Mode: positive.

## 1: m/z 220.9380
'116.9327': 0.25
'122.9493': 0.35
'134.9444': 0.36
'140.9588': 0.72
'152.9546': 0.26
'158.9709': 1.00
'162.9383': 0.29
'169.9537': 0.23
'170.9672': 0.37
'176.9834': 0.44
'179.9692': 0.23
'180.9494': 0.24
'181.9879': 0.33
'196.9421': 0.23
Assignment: Likely inorganic or metal-containing ion. Eluted at 13.5 min.

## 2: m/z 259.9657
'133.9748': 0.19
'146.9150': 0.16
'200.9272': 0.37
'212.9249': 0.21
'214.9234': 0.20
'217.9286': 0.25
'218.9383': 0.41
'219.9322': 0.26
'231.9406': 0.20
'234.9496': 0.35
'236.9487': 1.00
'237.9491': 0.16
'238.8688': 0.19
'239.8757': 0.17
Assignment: Likely inorganic or metal-containing ion. Eluted at 13.6 min.

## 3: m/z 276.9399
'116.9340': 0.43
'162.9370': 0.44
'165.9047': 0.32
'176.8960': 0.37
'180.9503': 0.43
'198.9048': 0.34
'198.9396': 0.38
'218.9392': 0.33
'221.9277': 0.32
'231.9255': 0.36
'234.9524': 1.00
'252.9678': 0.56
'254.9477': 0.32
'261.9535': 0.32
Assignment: Likely inorganic or metal-containing ion. Eluted at 13.6 min.

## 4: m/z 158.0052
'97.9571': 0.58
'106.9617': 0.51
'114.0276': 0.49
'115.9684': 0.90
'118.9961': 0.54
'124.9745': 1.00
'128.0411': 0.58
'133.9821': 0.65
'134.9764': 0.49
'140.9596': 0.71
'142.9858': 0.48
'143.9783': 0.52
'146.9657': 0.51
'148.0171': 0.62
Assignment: Likely inorganic or metal-containing ion. Eluted at 13.6 min.

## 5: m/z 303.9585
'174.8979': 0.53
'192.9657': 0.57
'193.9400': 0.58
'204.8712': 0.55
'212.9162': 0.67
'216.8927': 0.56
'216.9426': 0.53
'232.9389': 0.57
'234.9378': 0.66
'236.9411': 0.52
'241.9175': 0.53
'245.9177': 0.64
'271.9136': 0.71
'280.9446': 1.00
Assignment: Likely inorganic or metal-containing ion. Eluted at 13.6 min.

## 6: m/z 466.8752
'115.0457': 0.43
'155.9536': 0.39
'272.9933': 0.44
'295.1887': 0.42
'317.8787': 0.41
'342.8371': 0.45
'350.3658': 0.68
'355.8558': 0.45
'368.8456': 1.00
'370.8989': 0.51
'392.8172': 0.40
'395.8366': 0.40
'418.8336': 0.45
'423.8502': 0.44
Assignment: Likely inorganic or metal-containing ion. Eluted at 13.7 min.

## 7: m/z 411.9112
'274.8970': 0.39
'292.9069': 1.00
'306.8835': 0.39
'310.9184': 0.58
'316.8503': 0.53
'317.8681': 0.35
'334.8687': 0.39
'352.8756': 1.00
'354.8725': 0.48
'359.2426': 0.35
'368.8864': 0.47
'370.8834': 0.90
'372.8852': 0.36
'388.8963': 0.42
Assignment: Likely inorganic or metal-containing ion. Eluted at 13.7 min.

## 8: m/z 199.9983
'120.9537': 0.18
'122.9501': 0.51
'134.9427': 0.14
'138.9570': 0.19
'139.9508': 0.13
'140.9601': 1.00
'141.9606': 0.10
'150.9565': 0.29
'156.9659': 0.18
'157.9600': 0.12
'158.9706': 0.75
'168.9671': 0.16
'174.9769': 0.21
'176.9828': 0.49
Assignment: Likely inorganic or metal-containing ion. Eluted at 13.7 min.

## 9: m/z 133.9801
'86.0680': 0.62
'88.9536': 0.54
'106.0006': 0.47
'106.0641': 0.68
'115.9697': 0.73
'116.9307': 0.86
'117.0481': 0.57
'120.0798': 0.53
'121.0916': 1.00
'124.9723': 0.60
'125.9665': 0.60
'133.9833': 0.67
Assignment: Likely inorganic or metal-containing ion. Eluted at 13.8 min.

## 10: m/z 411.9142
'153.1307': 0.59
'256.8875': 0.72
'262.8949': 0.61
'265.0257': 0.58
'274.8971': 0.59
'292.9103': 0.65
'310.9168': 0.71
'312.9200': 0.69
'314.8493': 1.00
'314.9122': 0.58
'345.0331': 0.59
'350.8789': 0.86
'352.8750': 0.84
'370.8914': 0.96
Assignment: Likely inorganic or metal-containing ion. Eluted at 13.8 min.

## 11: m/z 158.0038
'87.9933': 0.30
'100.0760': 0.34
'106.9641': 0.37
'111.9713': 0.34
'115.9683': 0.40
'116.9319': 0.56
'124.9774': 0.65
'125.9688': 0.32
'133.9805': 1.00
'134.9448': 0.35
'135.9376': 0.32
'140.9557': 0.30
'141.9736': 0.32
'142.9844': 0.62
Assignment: Likely inorganic or metal-containing ion. Eluted at 13.8 min.

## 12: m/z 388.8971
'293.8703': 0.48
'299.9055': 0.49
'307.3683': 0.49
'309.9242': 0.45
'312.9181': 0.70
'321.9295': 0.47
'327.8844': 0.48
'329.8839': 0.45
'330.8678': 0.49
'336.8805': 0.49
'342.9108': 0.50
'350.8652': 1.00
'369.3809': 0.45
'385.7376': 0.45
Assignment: Likely inorganic or metal-containing ion. Eluted at 13.8 min.

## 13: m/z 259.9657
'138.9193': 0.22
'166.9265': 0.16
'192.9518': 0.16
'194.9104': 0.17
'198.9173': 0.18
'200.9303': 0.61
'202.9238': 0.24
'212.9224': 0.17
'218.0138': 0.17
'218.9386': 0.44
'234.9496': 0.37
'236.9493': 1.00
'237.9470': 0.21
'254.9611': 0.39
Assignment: Likely inorganic or metal-containing ion. Eluted at 13.9 min.

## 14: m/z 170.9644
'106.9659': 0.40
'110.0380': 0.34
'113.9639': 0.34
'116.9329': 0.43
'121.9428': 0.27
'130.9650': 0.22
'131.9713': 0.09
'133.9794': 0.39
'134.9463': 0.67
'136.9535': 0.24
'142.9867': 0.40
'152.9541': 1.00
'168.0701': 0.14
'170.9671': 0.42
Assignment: Likely inorganic or metal-containing ion. Eluted at 13.9 min.

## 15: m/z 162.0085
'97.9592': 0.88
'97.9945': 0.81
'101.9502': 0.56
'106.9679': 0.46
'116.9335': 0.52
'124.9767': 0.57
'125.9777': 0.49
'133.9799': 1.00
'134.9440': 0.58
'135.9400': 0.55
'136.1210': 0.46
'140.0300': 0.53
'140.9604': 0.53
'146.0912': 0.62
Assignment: Likely inorganic or metal-containing ion. Eluted at 13.9 min.

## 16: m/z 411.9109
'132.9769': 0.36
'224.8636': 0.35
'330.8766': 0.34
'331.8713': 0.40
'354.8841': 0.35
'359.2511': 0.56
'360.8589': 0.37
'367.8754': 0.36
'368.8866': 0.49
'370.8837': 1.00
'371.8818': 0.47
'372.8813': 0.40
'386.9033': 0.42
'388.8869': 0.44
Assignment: Likely inorganic or metal-containing ion. Eluted at 13.9 min.

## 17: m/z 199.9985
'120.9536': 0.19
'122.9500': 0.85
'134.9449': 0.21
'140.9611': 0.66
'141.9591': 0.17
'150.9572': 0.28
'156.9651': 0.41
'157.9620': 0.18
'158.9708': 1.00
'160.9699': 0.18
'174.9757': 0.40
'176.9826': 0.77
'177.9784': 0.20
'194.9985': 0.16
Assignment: Likely inorganic or metal-containing ion. Eluted at 13.9 min.

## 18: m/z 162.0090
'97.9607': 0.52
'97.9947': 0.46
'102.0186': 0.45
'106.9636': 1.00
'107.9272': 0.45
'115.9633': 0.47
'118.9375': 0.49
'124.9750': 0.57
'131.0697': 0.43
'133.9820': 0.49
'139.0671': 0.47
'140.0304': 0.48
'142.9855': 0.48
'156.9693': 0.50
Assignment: Likely inorganic or metal-containing ion. Eluted at 14.0 min.

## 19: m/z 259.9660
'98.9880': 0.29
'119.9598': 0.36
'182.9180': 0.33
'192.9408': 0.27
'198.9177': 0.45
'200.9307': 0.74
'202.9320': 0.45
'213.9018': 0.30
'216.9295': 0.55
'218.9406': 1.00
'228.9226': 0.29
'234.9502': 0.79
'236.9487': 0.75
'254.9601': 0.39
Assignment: Likely inorganic or metal-containing ion. Eluted at 14.0 min.

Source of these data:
Organism or sample type: Homo sapiens
Instrument: maXis
Preparation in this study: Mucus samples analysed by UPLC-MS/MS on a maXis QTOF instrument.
Material: lung mucus (sputum)
Dataset: CF sinusitis samples
